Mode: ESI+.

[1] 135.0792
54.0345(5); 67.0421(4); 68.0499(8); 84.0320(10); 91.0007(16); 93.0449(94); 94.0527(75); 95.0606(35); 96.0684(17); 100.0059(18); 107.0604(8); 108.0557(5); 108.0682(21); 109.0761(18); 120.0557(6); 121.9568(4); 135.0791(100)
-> Neutral losses: HCN to 108.0682. By mass alone: 95.0606 C5H7N2+, 93.0449 C5H5N2+, 68.0499 C4H6N+. No formula scored well. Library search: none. Elutes at 385 s.

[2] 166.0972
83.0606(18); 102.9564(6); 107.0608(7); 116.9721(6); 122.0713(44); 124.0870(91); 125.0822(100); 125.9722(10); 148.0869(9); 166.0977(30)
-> Neutral losses: C2H2O to 124.0870. Fragment formulas: 124.0870 C6H10N3+, 122.0713 C6H8N3+. Ion C8H12N3O+, likely [M+H]+ of C8H11N3O; structure open. Estimated probability 0.87. Elutes at 385 s.
Candidates for C8H11N3O [M+H]+, with the chance of each: N-[(2-methylpyrimidin-4-yl)methyl]acetamide, CC(=O)NCc1ccnc(C)n1 5%; CC(=O)Cc1cnc(C)nc1N (in silico) 5%; Cc1ncc(CCC=O)c(N)n1 (in silico) 3%; other 87%

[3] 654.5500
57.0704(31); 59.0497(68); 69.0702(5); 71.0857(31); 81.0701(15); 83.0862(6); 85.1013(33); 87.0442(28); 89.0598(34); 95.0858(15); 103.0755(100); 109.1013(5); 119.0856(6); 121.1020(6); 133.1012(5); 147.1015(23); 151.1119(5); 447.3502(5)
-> Fragment formulas: 103.0755 C5H11O2+, 87.0442 C4H7O2+, 85.1013 C6H13+, 71.0857 C5H11+, 59.0497 C3H7O+, 57.0704 C4H9+. Tentatively CCCCCCCCCCCCCCCCCCOCCOCCOCCOCCOCCOCCOCCOCCOC or a related isomer (C35H72O9, [M+NH4]+). Estimated probability 0.52. Elutes at 385 s.
Candidates for C35H72O9 [M+NH4]+, with the chance of each: CCCCCCCCCCCCCCCCCCOCCOCCOCCOCCOCCOCCOCCOCCOC 38%; other 62%

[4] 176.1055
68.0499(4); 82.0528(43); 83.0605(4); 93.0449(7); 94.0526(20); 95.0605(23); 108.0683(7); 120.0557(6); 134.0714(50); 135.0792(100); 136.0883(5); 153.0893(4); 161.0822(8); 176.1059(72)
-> Ion formula probably C9H15NNaO+. Another ion of the same compound would help confirm this. Estimated probability 0.59. Elutes at 385 s.

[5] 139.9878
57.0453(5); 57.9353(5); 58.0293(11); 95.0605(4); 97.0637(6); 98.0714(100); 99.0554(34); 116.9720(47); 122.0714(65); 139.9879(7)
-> No formula scored well. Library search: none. Elutes at 387 s.

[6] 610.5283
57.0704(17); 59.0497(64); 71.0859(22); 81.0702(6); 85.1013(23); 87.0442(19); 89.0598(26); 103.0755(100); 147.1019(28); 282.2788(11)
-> Ion C33H72NO8+, likely [M+NH4]+ of C33H68O8; structure open. This scan alone may not settle the call. Estimated probability 0.72. Elutes at 387 s.
Candidates for C33H68O8 [M+NH4]+, with the chance of each: CCCCCCCCCCCCCCCOCC(C)OCC(C)OCC(C)OCC(C)OCCOCCOCCO 14%; CCCCCCCCCCCCCCOCC(C)OCC(C)OCC(C)OCC(C)OCC(C)OCCOCCO 8%; other 78%

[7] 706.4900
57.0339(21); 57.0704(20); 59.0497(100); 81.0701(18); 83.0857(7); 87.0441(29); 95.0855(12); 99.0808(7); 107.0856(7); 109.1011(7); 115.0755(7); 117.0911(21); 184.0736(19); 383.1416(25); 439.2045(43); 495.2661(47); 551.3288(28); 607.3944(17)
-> By mass alone: 87.0441 C4H7O2+, 59.0497 C3H7O+, 57.0339 C3H5O+. Formula candidates: C37H74NO7P2+ (90% of fragment height). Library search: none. Elutes at 388 s.

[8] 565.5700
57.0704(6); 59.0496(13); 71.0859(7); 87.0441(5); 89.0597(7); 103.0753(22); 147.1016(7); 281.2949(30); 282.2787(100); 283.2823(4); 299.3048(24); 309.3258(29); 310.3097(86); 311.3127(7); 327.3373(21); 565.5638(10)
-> Likely N-[2-(hexadecanoylamino)ethyl]octadecanamide, CCCCCCCCCCCCCCCCCC(=O)NCCNC(=O)CCCCCCCCCCCCCCC or a close isomer (C36H72N2O2, [M+H]+). Estimated probability 0.72. Elutes at 390 s.
Candidates for C36H72N2O2 [M+H]+, with the chance of each: N-[2-(hexadecanoylamino)ethyl]octadecanamide, CCCCCCCCCCCCCCCCCC(=O)NCCNC(=O)CCCCCCCCCCCCCCC 72%; other 28%

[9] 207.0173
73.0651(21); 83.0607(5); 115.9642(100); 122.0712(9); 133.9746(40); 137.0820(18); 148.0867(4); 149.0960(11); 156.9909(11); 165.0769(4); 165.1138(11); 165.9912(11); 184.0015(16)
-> Reads as inorganic or metal-containing ion. This scan alone may not settle the call. Estimated probability 0.78. Elutes at 390 s.

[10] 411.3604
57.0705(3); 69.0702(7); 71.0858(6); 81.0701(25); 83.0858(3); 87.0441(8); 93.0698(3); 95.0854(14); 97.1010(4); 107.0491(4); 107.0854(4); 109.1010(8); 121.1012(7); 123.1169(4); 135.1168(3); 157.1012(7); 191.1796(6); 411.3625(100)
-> Main product ions: 157.1012 C12H13+, 109.1010 C8H13+, 95.0854 C7H11+, 81.0701 C6H9+. Ion C29H47O+, likely [M+H]+ of C29H46O; structure open. Estimated probability 0.80. Elutes at 391 s.
Candidates, with the chance of each: Stigmasta-3,5-dien-7-one, CCC(CCC(C)C1CCC2C3C(=O)C=C4C=CCCC4(C)C3CCC12C)C(C)C as [M+H]+ 32%; CCC(CCC(C)C1CCC2C3C(=O)C=C4CC(O)CCC4(C)C3CCC12C)C(C)C as [M+H-H2O]+ 6%; Stigmasta-4,6-dien-3-one, CCC(CCC(C)C1CCC2C3C=CC4=CC(=O)CCC4(C)C3CCC12C)C(C)C as [M+H]+ 4%; other 58%

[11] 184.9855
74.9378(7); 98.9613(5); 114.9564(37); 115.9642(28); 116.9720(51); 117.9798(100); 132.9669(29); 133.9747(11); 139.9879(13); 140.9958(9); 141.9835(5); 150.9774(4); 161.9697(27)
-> Reads as inorganic or metal-containing ion. Estimated probability 0.80. Elutes at 392 s.

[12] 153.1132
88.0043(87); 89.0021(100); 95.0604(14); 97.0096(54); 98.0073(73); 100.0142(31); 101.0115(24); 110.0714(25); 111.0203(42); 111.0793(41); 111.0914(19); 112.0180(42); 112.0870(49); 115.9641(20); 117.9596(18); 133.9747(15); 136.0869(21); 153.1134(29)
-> Neutral losses: NH3 to 136.0869. Assigned ions: 136.0869 C7H10N3+, 112.0870 C5H10N3+, 111.0914 C6H11N2+, 110.0714 C5H8N3+, 95.0604 C5H7N2+. Ion formula probably C7H13N4+. Much of the strong signal is not assigned to this ion. Elutes at 394 s.

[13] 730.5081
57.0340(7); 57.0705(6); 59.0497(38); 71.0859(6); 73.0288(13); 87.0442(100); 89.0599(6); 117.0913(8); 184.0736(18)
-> By mass alone: 87.0442 C4H7O2+, 73.0288 C3H5O2+, 59.0497 C3H7O+. Formula candidates: C39H72NO11+ (93% of fragment height). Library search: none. Elutes at 395 s.

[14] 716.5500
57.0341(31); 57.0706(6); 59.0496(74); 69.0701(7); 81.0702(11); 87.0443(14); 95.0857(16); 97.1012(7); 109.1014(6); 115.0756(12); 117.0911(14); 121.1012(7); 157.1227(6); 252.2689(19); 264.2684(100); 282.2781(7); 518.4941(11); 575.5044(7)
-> Ion formula probably C36H78NO12+. This scan alone may not settle the call. Estimated probability 0.80. Elutes at 397 s.

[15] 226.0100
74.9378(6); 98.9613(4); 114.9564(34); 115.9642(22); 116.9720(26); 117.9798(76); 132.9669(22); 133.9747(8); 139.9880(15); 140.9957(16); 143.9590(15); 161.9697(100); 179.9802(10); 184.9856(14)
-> Reads as inorganic or metal-containing ion. Estimated probability 0.80. Elutes at 397 s.

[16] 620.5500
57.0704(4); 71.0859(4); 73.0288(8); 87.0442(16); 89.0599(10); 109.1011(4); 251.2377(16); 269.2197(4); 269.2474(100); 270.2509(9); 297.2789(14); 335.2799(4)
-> By mass alone: 89.0599 C4H9O2+, 87.0442 C4H7O2+, 73.0288 C3H5O2+. No formula scored well. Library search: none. Elutes at 400 s.

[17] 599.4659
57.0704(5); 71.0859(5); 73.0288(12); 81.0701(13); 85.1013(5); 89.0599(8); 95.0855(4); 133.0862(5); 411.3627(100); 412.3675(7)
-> Main product ions: 411.3627 C29H47O+, 81.0701 C6H9+. Ion C38H63O5+, likely [M+H]+ of C38H62O5; structure open. Class: Steroids and steroid derivatives. Estimated probability 0.77. Elutes at 401 s.
Candidates for C38H62O5 [M+H]+, with the chance of each: CCC(CCC(C)C1CCC2C3C(=O)C=C4CC(OC(=O)CCCCCCCC(=O)O)CCC4(C)C3CCC12C)C(C)C (in silico) 13%; CCCCCCCCCCCCC=CC12C(=O)OC3(C)OC4(C)OC(=O)C(=CC1CCCCCCCCCCCC)C4C32 6%; other 81%

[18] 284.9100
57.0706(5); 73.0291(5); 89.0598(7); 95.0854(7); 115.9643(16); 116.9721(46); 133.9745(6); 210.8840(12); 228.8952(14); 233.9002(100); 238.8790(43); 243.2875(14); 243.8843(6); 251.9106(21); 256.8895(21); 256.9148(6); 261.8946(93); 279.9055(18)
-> Reads as inorganic or metal-containing ion. Estimated probability 0.80. Elutes at 402 s.

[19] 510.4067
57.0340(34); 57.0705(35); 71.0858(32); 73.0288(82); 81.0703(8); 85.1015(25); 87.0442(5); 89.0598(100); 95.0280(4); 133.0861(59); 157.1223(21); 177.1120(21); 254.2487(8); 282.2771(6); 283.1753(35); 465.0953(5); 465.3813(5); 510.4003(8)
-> By mass alone: 89.0598 C4H9O2+, 73.0288 C3H5O2+, 57.0705 C4H9+. Possible markers: 89.0598 (polyethylene glycol unit). No formula scored well. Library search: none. Elutes at 403 s.

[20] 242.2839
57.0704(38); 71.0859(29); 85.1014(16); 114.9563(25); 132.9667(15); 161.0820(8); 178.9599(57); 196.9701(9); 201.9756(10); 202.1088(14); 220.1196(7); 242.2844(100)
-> Peaks explained: 85.1014 C6H13+, 71.0859 C5H11+, 57.0704 C4H9+. Ion formula C16H36N+; adduct and structure open. Elutes at 404 s.

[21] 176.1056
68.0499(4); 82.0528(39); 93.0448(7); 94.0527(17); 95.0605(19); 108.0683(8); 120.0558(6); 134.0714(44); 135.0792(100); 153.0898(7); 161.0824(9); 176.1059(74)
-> Ion formula probably C9H15NNaO+. Another ion of the same compound would help confirm this. Estimated probability 0.69. Elutes at 407 s.

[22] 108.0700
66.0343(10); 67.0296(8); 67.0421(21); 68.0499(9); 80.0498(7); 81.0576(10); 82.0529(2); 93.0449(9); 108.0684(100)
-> By mass alone: 93.0449 C5H5N2+, 68.0499 C4H6N+, 66.0343 C4H4N+. No formula scored well. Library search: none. Elutes at 410 s.

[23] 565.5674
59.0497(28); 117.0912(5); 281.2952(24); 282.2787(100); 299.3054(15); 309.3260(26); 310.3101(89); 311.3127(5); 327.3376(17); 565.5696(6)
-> Likely N-[2-(hexadecanoylamino)ethyl]octadecanamide, CCCCCCCCCCCCCCCCCC(=O)NCCNC(=O)CCCCCCCCCCCCCCC or a close isomer (C36H72N2O2, [M+H]+). Class: Fatty Acyls. Estimated probability 0.78. Elutes at 411 s.
Candidates for C36H72N2O2 [M+H]+, with the chance of each: N-[2-(hexadecanoylamino)ethyl]octadecanamide, CCCCCCCCCCCCCCCCCC(=O)NCCNC(=O)CCCCCCCCCCCCCCC 78%; other 22%

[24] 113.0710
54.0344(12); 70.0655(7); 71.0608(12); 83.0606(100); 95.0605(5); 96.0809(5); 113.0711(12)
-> Neutral losses: CH2O to 83.0606, C2H2O to 71.0608. Fragments: 83.0606 C4H7N2+, 71.0608 C3H7N2+, 70.0655 C4H8N+, 54.0344 C3H4N+. Ion C5H9N2O+, likely [M+H]+ of C5H8N2O; structure open. Estimated probability 0.77. Elutes at 412 s.

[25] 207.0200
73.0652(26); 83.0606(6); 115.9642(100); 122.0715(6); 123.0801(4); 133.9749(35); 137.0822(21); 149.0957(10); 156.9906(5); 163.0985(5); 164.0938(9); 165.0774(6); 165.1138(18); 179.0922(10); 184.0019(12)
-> No formula scored well. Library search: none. Elutes at 413 s.

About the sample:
Sample origin: Homo sapiens
Instrument: Q Exactive
Material: oral cavity
Clinical group: healthy
Method: C18 positive ESI, Q Exactive
Extract: ethanol-water (9:1)
Study: Amerindians UrbanizationGradient
Accession: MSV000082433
